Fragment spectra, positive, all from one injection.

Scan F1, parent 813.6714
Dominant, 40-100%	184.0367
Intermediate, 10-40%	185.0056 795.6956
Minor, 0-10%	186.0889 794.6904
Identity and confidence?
A weak lead: SM 42:3;O2, C47H91N2O6P, [M+H]+. What was isolated is the M+2 isotope of that ion. Retention time: 22.2 min.

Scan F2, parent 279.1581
Dominant, 40-100%	149.0232 [C8H5O3+]
What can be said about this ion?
Ion C16H23O4+, likely [M+H]+ of C16H22O4; structure open. Retention time: 24.7 min.
Possible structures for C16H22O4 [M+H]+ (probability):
  Dibutyl phthalate, CCCCOC(=O)c1ccccc1C(=O)OCCCC: 0.27
  Diisobutyl phthalate, CC(C)COC(=O)c1ccccc1C(=O)OCC(C)C: 0.07
  Octyl hydrogen phthalate, CCCCCCCCOC(=O)c1ccccc1C(=O)O: 0.07
  none of these: 0.59

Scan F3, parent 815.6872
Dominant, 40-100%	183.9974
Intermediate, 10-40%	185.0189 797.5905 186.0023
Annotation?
Tentative composition C47H94N2O6P+. What was isolated is the M+2 isotope of that ion. Retention time: 22.9 min.

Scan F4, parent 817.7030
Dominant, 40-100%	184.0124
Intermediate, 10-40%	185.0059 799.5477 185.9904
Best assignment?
A weak lead: SM 42:1;O2, C47H95N2O6P, [M+H]+. What was isolated is the M+2 isotope of that ion. Retention time: 24.1 min.

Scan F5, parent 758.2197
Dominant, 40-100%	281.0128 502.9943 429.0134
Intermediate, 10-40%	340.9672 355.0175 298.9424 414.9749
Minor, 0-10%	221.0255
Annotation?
Likely siloxane background ion. A better scan would help confirm this. Retention time: 22.4 min.

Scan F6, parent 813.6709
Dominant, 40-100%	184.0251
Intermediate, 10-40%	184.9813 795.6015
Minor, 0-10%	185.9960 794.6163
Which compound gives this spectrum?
Tentative composition C47H92N2O6P+. What was isolated is the M+2 isotope of that ion. Retention time: 22.0 min.

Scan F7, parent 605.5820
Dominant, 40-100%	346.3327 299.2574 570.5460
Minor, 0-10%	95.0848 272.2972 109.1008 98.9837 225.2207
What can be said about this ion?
Neutral losses: H2O + NH3 to 570.5460. Fragments with one fitting formula: 109.1008 C8H13+, 95.0848 C7H11+. Retention time: 22.4 min.

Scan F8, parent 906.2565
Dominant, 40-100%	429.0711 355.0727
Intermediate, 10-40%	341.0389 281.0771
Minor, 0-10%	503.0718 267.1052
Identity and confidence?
Likely siloxane background ion. A better scan would help confirm this. Retention time: 23.9 min.

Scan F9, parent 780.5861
Dominant, 40-100%	392.2541 [C19H39NO5P+] 389.2986
Intermediate, 10-40%	762.5392
Best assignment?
Tentative composition C45H83NO7P+. Retention time: 22.5 min.

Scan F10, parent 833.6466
Dominant, 40-100%	650.5839
Intermediate, 10-40%	774.5759 [C44H82NNaO6P+ loss of C3H9N] 146.9816 [C2H5NaO4P+]
What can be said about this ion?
Ion C47H91N2NaO6P+, likely [M+Na]+ of C47H91N2O6P; structure open. Retention time: 22.1 min.

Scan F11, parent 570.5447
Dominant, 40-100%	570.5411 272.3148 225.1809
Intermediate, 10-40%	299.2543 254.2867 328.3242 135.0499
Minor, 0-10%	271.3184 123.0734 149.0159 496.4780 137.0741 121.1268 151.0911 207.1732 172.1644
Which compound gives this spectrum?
Tentative composition C35H72NO4+. A better scan would help confirm this. Much of the strong signal is not assigned to this ion. Retention time: 22.4 min.

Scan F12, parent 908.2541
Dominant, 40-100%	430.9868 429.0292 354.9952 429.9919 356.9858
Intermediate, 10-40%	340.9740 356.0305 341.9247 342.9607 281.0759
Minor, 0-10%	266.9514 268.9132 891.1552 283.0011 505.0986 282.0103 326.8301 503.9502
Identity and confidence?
Likely siloxane background ion. A better scan would help confirm this. Retention time: 24.0 min.

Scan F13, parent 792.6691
Dominant, 40-100%	264.2682 [C18H34N+]
Intermediate, 10-40%	252.2682 [C17H34N+] 282.2787 [C18H36NO+]
Minor, 0-10%	614.6230 [C42H80NO+]
Identity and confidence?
Likely the lipid HexCer 42:2;O2 (C48H91NO8, [M+H-H2O]+). Retention time: 23.3 min.

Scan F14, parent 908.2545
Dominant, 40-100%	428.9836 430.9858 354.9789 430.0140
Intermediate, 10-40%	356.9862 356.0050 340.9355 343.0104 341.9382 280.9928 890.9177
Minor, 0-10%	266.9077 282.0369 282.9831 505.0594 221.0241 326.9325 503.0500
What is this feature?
Likely siloxane background ion. A better scan would help confirm this. Retention time: 23.9 min.

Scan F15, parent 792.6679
Dominant, 40-100%	262.2526 [C18H32N+]
Intermediate, 10-40%	264.2681 [C18H34N+] 184.0730 [C9H12O4+•] 250.2525 [C17H32N+] 280.2630 [C18H34NO+]
Minor, 0-10%	614.6233 [C42H80NO+] 185.0766
What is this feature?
A weak lead: HexCer 42:2;O2, C48H91NO8, [M+H-H2O]+. Retention time: 23.5 min.

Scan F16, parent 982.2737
Dominant, 40-100%	429.1031 [C18H21O12+] 281.0247 431.1227 355.0677 [C18H13NO7+•] 505.0870 430.1887 503.1439 340.9981 [C9H9O14+] 504.1149 283.0629
Intermediate, 10-40%	282.1228 357.1045 [C15H19NO9+•] 342.1303 [C16H22O8+•] 356.1860 [C21H26NO4+] 342.9691 299.1108 [C14H19O7+] 267.0486 [C12H11O7+] 965.1707
Annotation?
Tentative composition C43H52NO25+. A better scan would help confirm this. Retention time: 24.6 min.

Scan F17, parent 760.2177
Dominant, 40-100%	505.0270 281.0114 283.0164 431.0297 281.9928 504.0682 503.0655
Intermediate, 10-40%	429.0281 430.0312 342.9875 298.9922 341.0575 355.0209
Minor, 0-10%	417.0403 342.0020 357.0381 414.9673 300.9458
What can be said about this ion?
Likely siloxane background ion. A better scan would help confirm this. Retention time: 22.4 min.

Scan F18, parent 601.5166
Dominant, 40-100%	601.5187 [C39H69O4+ precursor]
Intermediate, 10-40%	95.0852 [C7H11+] 109.1010 [C8H13+] 545.4930 [C36H65O3+ loss of C3H4O] 263.2368 [C18H31O+] 121.1010 [C9H13+] 135.1168 [C10H15+] 527.4817 [C36H63O2+ loss of C3H6O2] 123.1167 [C9H15+] 149.1323 [C11H17+] 97.1008 [C7H13+]
Minor, 0-10%	137.1325 [C10H17+] 163.1480 [C12H19+] 265.2523 [C18H33O+] 107.0853 [C8H11+] 93.0695 [C7H9+] 245.2263 [C18H29+] 161.1324 [C12H17+]
Best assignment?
Tentative composition C39H69O4+. Retention time: 22.2 min.

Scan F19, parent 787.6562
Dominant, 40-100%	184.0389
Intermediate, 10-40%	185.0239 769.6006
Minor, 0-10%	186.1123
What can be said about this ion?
Tentative composition C45H90N2O6P+. What was isolated is the M+2 isotope of that ion. Retention time: 21.9 min.

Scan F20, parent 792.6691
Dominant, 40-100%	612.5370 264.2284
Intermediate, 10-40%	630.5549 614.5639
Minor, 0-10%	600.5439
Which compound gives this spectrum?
Composition C48H90NO7+; not identified further. A better scan would help confirm this. Retention time: 23.3 min.

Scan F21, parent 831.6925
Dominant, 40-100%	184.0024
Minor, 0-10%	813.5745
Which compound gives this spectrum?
Tentative composition C47H96N2O7P+. A better scan would help confirm this. Retention time: 22.3 min.

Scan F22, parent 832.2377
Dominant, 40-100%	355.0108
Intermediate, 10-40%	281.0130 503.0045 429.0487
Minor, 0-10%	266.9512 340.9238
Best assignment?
Likely siloxane background ion. A better scan would help confirm this. Retention time: 23.4 min.

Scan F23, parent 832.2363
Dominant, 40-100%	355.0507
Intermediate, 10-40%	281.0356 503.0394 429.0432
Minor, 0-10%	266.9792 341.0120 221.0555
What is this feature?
Likely siloxane background ion. A better scan would help confirm this. Retention time: 23.2 min.

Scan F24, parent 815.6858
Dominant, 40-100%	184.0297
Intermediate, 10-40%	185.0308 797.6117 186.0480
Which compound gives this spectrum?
A weak lead: SM 42:2;O2, C47H93N2O6P, [M+H]+. What was isolated is the M+2 isotope of that ion. Retention time: 23.0 min.

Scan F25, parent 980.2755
Dominant, 40-100%	429.0032 280.9721 502.9974 354.9991
Intermediate, 10-40%	340.9398 414.9609 298.9203
Minor, 0-10%	266.9427 220.9715 324.9207 963.1703 502.1946 358.9505 248.9577 326.9161 295.0759 [C21H11O2+]
Best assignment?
Ion C45H51NNaO22+, likely [M+Na]+ of C45H51NO22; structure open. A better scan would help confirm this. Retention time: 24.5 min.

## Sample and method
Source: Homo sapiens
Acquired on: LTQ Velos ETD
Material: blood plasma
Clinical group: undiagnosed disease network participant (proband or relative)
Method: LC-MS/MS lipidomics positive mode
Project: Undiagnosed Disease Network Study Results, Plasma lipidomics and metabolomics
